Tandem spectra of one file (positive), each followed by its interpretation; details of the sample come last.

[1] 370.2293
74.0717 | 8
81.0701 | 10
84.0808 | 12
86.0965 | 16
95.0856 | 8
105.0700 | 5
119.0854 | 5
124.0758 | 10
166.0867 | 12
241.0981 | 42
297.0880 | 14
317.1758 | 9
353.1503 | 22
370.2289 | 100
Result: Fragments with one fitting formula: 124.0758 C7H10NO+, 119.0854 C9H11+, 105.0700 C8H9+, 95.0856 C7H11+, 86.0965 C5H12N+, 84.0808 C5H10N+, 81.0701 C6H9+, 74.0717 C2H8N3+. Formula: undetermined. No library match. tR 3.4 min.

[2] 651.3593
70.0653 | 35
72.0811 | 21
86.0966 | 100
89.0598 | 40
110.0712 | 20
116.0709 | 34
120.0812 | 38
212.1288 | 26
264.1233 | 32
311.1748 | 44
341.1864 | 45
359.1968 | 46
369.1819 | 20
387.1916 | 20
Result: Best ion formula, uncertain: C32H51N4O10+. Estimated probability 0.64. tR 3.4 min.
Annotated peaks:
  387.1916 C21H27N2O5+
  369.1819 C21H25N2O4+
  359.1968 C20H27N2O4+
  341.1864 C20H25N2O3+
  311.1748 C19H23N2O2+
  264.1233 C14H18NO4+
  212.1288 C11H18NO3+
  120.0812 C8H10N+
  116.0709 C5H10NO2+
  110.0712 C5H8N3+
  89.0598 C4H9O2+
  86.0966 C5H12N+
  72.0811 C4H10N+
  70.0653 C4H8N+

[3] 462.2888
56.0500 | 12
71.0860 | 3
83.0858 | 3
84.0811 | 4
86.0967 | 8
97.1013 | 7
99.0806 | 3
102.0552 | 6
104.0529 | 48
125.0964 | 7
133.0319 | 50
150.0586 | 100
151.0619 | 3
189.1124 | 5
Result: Best ion formula, uncertain: C23H44NO6S+. Estimated probability 0.72. tR 3.5 min.
Annotated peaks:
  189.1124 C9H17O4+
  150.0586 C5H12NO2S+
  133.0319 C5H9O2S+
  125.0964 C8H13O+
  104.0529 C4H10NS+
  102.0552 C4H8NO2+
  97.1013 C7H13+
  86.0967 C5H12N+
  56.0500 C3H6N+

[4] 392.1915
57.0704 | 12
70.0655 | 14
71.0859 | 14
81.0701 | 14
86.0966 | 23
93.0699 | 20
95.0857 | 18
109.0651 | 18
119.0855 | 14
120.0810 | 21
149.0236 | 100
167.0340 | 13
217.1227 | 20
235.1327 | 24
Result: Best ion formula, uncertain: C17H30NO9+. Estimated probability 0.68. tR 3.5 min.
Annotated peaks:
  235.1327 C14H19O3+
  217.1227 C14H17O2+
  167.0340 C8H7O4+
  149.0236 C8H5O3+
  119.0855 C9H11+
  109.0651 C7H9O+
  95.0857 C7H11+
  93.0699 C7H9+
  81.0701 C6H9+
  71.0859 C5H11+
  57.0704 C4H9+

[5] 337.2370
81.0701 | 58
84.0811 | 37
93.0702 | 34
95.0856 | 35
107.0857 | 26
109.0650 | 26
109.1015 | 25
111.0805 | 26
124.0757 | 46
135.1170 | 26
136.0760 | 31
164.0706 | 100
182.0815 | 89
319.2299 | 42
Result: Fragments with one fitting formula: 136.0760 C8H10NO+, 135.1170 C10H15+, 111.0805 C7H11O+, 109.1015 C8H13+, 109.0650 C7H9O+, 107.0857 C8H11+, 95.0856 C7H11+, 93.0702 C7H9+, 84.0811 C5H10N+, 81.0701 C6H9+. Formula: undetermined. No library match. tR 3.6 min.

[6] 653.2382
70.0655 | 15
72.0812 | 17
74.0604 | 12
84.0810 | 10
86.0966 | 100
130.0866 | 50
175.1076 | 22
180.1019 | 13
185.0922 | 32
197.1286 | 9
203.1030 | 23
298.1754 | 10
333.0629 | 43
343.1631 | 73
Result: Fragments with one fitting formula: 130.0866 C6H12NO2+, 86.0966 C5H12N+, 84.0810 C5H10N+, 74.0604 C3H8NO+, 72.0812 C4H10N+, 70.0655 C4H8N+. Formula candidates: C26H41N2O17+ (94% of fragment height). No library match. tR 3.6 min.

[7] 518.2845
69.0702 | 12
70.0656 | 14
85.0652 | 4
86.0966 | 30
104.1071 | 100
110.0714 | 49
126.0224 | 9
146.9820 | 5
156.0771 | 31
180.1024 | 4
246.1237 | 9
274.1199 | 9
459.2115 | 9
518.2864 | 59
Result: Ion C23H46NNaO8P+, likely [M+Na]+ of C23H46NO8P; structure open. Class: Glycerophospholipids. This scan alone may not settle the call. Estimated probability 0.76. tR 3.6 min.
Annotated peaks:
  518.2864 precursor
  459.2115 C20H37NaO8P+
  246.1237 C9H22NNaO3P+
  180.1024 C10H14NO2+
  146.9820 C2H5NaO4P+
  104.1071 C5H14NO+
  86.0966 C5H12N+
  85.0652 C5H9O+
  70.0656 C4H8N+
  69.0702 C5H9+

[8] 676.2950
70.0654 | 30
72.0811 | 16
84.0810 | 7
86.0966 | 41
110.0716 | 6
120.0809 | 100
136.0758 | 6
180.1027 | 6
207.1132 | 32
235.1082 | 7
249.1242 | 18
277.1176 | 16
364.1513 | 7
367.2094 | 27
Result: Ion C35H42N5O9+, likely [M+H]+ of C35H41N5O9; structure open. This scan alone may not settle the call. Estimated probability 0.82. tR 3.6 min.
Candidates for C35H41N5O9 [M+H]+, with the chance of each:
  16% NC(Cc1ccccc1)C(=O)NC(CCC(=O)O)C(=O)NC(CO)C(=O)NC(Cc1ccccc1)C(=O)NC(Cc1ccccc1)C(=O)O (in silico)
  84% other
Annotated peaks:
  367.2094 C15H31N2O8+
  364.1513 C17H22N3O6+
  277.1176 C14H17N2O4+
  249.1242 C13H17N2O3+
  235.1082 C12H15N2O3+
  207.1132 C11H15N2O2+
  180.1027 C10H14NO2+
  136.0758 C8H10NO+
  120.0809 C8H10N+
  110.0716 C5H8N3+
  86.0966 C5H12N+
  84.0810 C5H10N+
  72.0811 C4H10N+
  70.0654 C4H8N+

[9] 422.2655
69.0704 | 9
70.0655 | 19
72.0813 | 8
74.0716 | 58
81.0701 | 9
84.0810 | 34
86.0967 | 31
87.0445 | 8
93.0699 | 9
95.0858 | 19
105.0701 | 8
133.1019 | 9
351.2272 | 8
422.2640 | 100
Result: Formula candidates: C22H36N3O5+ (96% of fragment height). Top candidate: [M+H]+ of C22H35N3O5. Assuming C22H36N3O5+: fragment formulas: 351.2272 C19H31N2O4+, 133.1019 C10H13+, 105.0701 C8H9+, 95.0858 C7H11+, 93.0699 C7H9+, 87.0445 C4H7O2+, 86.0967 C5H12N+, 84.0810 C5H10N+, 81.0701 C6H9+, 72.0813 C4H10N+, 70.0655 C4H8N+, 69.0704 C5H9+. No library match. tR 3.7 min.

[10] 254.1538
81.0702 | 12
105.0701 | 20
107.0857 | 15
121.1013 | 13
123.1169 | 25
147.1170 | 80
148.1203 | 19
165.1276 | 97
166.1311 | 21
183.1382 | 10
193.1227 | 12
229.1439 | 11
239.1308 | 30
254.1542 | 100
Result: Ion C17H20NO+, likely [M+H]+ of C17H19NO; structure open. Estimated probability 0.76. tR 3.7 min.
Annotated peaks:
  254.1542 precursor
  239.1308 C16H17NO+•
  165.1276 C11H17O+
  147.1170 C11H15+
  123.1169 C9H15+
  121.1013 C9H13+
  107.0857 C8H11+
  105.0701 C8H9+
  81.0702 C6H9+

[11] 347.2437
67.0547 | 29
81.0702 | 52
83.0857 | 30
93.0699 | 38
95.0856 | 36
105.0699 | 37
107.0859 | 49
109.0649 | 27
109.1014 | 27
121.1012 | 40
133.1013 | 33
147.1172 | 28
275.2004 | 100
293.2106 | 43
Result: Tentatively the lipid FA 18:1;O4 (C18H34O6, [M+H]+). Estimated probability 0.68. tR 3.7 min.
Annotated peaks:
  293.2106 C18H29O3+
  275.2004 C18H27O2+
  147.1172 C11H15+
  133.1013 C10H13+
  121.1012 C9H13+
  109.1014 C8H13+
  109.0649 C7H9O+
  107.0859 C8H11+
  105.0699 C8H9+
  95.0856 C7H11+
  93.0699 C7H9+
  83.0857 C6H11+
  81.0702 C6H9+
  67.0547 C5H7+

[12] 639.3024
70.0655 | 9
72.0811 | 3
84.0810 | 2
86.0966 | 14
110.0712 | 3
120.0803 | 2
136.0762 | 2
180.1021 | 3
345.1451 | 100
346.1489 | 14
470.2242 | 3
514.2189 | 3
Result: Best ion formula, uncertain: C33H43N4O9+. Another ion of the same compound would help confirm this. Estimated probability 0.73. tR 3.7 min.
Annotated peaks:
  345.1451 C18H21N2O5+
  86.0966 C5H12N+
  70.0655 C4H8N+

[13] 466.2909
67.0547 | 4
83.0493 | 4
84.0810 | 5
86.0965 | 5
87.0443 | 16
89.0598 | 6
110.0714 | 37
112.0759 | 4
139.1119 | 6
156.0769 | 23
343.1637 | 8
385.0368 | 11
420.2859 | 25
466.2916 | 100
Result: Losses from the precursor: CH2O2 to 420.2859. Formula candidates: C24H40N3O6+ (85% of fragment height). Top candidate: [M+H]+ of C24H39N3O6. Assuming C24H40N3O6+: fragment formulas: 420.2859 C23H38N3O4+, 156.0769 C6H10N3O2+, 139.1119 C9H15O+, 110.0714 C5H8N3+, 87.0443 C4H7O2+, 86.0965 C5H12N+, 84.0810 C5H10N+, 83.0493 C5H7O+, 67.0547 C5H7+. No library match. tR 3.8 min.

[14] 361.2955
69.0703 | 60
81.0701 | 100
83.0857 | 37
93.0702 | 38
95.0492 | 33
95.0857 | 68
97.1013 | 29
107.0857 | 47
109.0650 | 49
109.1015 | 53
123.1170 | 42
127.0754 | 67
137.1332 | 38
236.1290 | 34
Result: Fragments with one fitting formula: 137.1332 C10H17+, 127.0754 C7H11O2+, 123.1170 C9H15+, 109.1015 C8H13+, 109.0650 C7H9O+, 107.0857 C8H11+, 97.1013 C7H13+, 95.0857 C7H11+, 95.0492 C6H7O+, 93.0702 C7H9+, 83.0857 C6H11+, 81.0701 C6H9+, 69.0703 C5H9+. Formula: undetermined. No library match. tR 3.9 min.

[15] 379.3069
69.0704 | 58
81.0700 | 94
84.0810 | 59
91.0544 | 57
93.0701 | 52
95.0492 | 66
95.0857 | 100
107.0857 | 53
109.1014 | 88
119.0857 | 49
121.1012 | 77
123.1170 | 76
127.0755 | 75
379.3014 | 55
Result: Fragments with one fitting formula: 127.0755 C7H11O2+, 123.1170 C9H15+, 121.1012 C9H13+, 119.0857 C9H11+, 109.1014 C8H13+, 107.0857 C8H11+, 95.0857 C7H11+, 95.0492 C6H7O+, 93.0701 C7H9+, 91.0544 C7H7+, 84.0810 C5H10N+, 81.0700 C6H9+, 69.0704 C5H9+. Formula candidates: C21H39N4O2+ (96% of fragment height). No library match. tR 3.9 min.

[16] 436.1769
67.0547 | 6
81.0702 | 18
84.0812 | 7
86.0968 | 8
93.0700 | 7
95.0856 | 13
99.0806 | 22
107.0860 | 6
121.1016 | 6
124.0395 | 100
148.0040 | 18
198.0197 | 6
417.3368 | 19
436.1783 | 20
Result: Ion C20H31NNaO6S+, likely [M+Na]+ of C20H31NO6S; structure open. Another ion of the same compound would help confirm this. Estimated probability 0.83. tR 4.0 min.
Annotated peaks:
  436.1783 precursor
  124.0395 C6H6NO2+
  121.1016 C9H13+
  107.0860 C8H11+
  99.0806 C6H11O+
  95.0856 C7H11+
  93.0700 C7H9+
  86.0968 C5H12N+
  84.0812 C5H10N+
  81.0702 C6H9+
  67.0547 C5H7+

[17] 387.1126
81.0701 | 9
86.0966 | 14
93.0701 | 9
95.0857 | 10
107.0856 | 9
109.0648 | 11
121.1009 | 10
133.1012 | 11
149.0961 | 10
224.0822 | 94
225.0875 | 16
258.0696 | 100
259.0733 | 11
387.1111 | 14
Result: Losses from the precursor: C5H7NO3 to 258.0696. Fragments with one fitting formula: 133.1012 C10H13+, 121.1009 C9H13+, 109.0648 C7H9O+, 107.0856 C8H11+, 95.0857 C7H11+, 93.0701 C7H9+, 86.0966 C5H12N+, 81.0701 C6H9+. Formula candidates: C18H19N4O4S+ (94% of fragment height). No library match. tR 4.0 min.

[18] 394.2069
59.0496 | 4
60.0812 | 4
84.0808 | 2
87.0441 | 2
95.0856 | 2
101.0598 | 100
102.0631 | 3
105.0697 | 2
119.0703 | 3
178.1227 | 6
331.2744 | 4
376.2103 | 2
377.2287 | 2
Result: Ion C17H32NO9+, likely [M+NH4]+ of C17H28O9; structure open. Class: Carboxylic acids and derivatives. Another ion of the same compound would help confirm this. Estimated probability 0.87. tR 4.0 min.
Annotated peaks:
  178.1227 C11H16NO+
  101.0598 C5H9O2+

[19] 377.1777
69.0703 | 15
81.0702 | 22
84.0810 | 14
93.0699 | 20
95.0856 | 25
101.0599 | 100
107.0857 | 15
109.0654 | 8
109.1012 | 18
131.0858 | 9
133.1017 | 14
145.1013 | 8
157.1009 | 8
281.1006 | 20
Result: Fragments with one fitting formula: 157.1009 C12H13+, 145.1013 C11H13+, 133.1017 C10H13+, 131.0858 C10H11+, 109.1012 C8H13+, 109.0654 C7H9O+, 107.0857 C8H11+, 101.0599 C5H9O2+, 95.0856 C7H11+, 93.0699 C7H9+, 84.0810 C5H10N+, 81.0702 C6H9+, 69.0703 C5H9+. Formula: undetermined. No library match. tR 4.0 min.

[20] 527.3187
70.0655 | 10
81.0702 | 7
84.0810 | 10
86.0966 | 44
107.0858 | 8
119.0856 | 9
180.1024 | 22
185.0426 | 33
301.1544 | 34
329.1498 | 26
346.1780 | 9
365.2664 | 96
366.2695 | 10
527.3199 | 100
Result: Losses from the precursor: C6H10O5 to 365.2664. Fragments with one fitting formula: 119.0856 C9H11+, 107.0858 C8H11+, 86.0966 C5H12N+, 84.0810 C5H10N+, 81.0702 C6H9+, 70.0655 C4H8N+. Formula: undetermined. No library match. tR 4.0 min.

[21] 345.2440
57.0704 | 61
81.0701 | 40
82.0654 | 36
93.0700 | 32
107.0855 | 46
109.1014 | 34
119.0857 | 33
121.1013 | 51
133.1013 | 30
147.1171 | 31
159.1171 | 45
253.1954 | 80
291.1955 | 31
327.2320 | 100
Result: Best ion formula, uncertain: C22H33O3+. Estimated probability 0.77. tR 4.1 min.
Annotated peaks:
  327.2320 C22H31O2+
  291.1955 C18H27O3+
  253.1954 C19H25+
  159.1171 C12H15+
  147.1171 C11H15+
  133.1013 C10H13+
  121.1013 C9H13+
  119.0857 C9H11+
  109.1014 C8H13+
  107.0855 C8H11+
  93.0700 C7H9+
  81.0701 C6H9+
  57.0704 C4H9+

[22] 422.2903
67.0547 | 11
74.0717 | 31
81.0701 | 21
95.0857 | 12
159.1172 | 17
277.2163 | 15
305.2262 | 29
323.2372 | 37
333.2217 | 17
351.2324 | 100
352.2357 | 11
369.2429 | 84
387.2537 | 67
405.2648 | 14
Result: [M+NH4]+ of C24H36O5; a weak lead is 3a-7,12-diketo-cholanic-acid, CC(CCC(=O)O)C1CCC2C3C(=O)CC4CC(O)CCC4(C)C3CC(=O)C12C or something close to it. Estimated probability 0.61. tR 4.4 min.
Candidates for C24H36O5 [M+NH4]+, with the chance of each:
  32% 3a-7,12-diketo-cholanic-acid, CC(CCC(=O)O)C1CCC2C3C(=O)CC4CC(O)CCC4(C)C3CC(=O)C12C
  5% 3alpha-Hydroxy-1,7-dioxo-5beta-cholan-24-oic Acid, CC(CCC(=O)O)C1CCC2C3C(=O)CC4CC(O)CC(=O)C4(C)C3CCC12C
  3% CC(CCC(=O)O)C1CCC2C3CC(=O)C4CC(=O)CCC4(C)C3CC(O)C12C
  60% other
Annotated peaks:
  405.2648 C24H37O5+
  387.2537 C24H35O4+
  369.2429 C24H33O3+
  351.2324 C24H31O2+
  333.2217 C24H29O+
  323.2372 C23H31O+
  305.2262 C23H29+
  277.2163 C18H29O2+
  159.1172 C12H15+
  95.0857 C7H11+
  81.0701 C6H9+
  67.0547 C5H7+

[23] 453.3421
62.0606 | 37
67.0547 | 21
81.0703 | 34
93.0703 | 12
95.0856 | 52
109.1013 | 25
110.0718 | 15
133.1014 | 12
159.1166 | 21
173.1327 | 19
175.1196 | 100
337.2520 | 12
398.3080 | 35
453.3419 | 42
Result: Fragments with one fitting formula: 173.1327 C13H17+, 159.1166 C12H15+, 133.1014 C10H13+, 109.1013 C8H13+, 95.0856 C7H11+, 93.0703 C7H9+, 81.0703 C6H9+, 67.0547 C5H7+, 62.0606 C2H8NO+. Formula: undetermined. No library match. tR 4.4 min.

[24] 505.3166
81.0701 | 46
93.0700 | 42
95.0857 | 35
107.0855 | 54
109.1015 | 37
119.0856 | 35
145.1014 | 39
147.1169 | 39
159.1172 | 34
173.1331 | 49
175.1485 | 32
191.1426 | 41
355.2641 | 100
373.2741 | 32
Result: Losses from the precursor: C5H8O4 to 373.2741. Fragments with one fitting formula: 173.1331 C13H17+, 159.1172 C12H15+, 147.1169 C11H15+, 145.1014 C11H13+, 119.0856 C9H11+, 109.1015 C8H13+, 107.0855 C8H11+, 95.0857 C7H11+, 93.0700 C7H9+, 81.0701 C6H9+. Formula: undetermined. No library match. tR 4.5 min.

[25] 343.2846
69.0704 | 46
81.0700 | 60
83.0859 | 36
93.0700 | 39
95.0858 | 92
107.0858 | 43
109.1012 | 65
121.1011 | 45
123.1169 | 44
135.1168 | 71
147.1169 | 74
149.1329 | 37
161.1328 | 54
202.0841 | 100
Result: Best ion formula, uncertain: C20H39O4+. Estimated probability 0.80. tR 4.5 min.
Annotated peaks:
  161.1328 C12H17+
  149.1329 C11H17+
  147.1169 C11H15+
  135.1168 C10H15+
  123.1169 C9H15+
  121.1011 C9H13+
  109.1012 C8H13+
  107.0858 C8H11+
  95.0858 C7H11+
  93.0700 C7H9+
  83.0859 C6H11+
  81.0700 C6H9+
  69.0704 C5H9+

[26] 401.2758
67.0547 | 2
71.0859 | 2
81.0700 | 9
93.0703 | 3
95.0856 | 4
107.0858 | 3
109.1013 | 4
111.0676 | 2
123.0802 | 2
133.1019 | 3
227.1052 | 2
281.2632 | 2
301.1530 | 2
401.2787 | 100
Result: Best ion formula, uncertain: C22H38N2NaO3+. Another ion of the same compound would help confirm this. Estimated probability 0.54. tR 4.6 min.
Annotated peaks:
  401.2787 precursor
  301.1530 C15H22N2NaO3+
  227.1052 C13H16NaO2+
  133.1019 C10H13+
  123.0802 C8H11O+
  109.1013 C8H13+
  107.0858 C8H11+
  95.0856 C7H11+
  93.0703 C7H9+
  81.0700 C6H9+
  71.0859 C5H11+
  67.0547 C5H7+

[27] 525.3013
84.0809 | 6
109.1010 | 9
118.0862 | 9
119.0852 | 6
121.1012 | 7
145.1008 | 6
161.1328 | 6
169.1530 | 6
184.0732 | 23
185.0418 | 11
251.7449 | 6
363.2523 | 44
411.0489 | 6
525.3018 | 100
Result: Fragments with one fitting formula: 161.1328 C12H17+, 145.1008 C11H13+, 121.1012 C9H13+, 119.0852 C9H11+, 118.0862 C5H12NO2+, 109.1010 C8H13+, 84.0809 C5H10N+. Formula: undetermined. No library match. tR 4.7 min.

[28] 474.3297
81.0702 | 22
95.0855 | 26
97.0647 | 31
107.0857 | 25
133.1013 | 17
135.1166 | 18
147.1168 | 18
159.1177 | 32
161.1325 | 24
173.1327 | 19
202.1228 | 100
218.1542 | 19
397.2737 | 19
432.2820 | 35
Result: Best ion formula, uncertain: C29H45O5+. The selected precursor is its M+1 isotope peak. Estimated probability 0.77. tR 4.8 min.

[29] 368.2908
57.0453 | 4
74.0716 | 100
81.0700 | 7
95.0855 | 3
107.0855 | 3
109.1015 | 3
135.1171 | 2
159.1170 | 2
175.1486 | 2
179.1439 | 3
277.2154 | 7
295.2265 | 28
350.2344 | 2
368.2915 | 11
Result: Best ion formula, uncertain: C20H38N3O3+. Estimated probability 0.70. tR 4.8 min.
Candidates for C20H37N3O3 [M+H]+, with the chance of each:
  24% C=C(CCCO)C1CCC(C)(O)C2CCC(O)(CCNC(=N)NC)C2C1
  76% other
Annotated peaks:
  368.2915 precursor
  295.2265 C18H31O3+
  277.2154 C18H29O2+
  81.0700 C6H9+
  57.0453 C2H5N2+
